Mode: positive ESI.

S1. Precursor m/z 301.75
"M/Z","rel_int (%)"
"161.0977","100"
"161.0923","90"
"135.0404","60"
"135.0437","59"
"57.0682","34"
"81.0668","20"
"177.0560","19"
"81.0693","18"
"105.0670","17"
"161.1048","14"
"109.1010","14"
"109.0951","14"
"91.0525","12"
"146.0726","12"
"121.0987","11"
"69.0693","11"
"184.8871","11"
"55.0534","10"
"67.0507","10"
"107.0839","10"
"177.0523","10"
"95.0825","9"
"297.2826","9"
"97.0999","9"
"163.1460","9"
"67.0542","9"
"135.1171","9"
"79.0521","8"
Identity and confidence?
Fragments with one fitting formula: 67.0542 C5H7+. Elutes at 25.5 min.

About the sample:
Study organism: Water
Study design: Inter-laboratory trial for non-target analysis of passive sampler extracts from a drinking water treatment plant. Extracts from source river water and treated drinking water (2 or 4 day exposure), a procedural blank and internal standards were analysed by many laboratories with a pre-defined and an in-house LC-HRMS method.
Material: river water passive sampler extract
Method: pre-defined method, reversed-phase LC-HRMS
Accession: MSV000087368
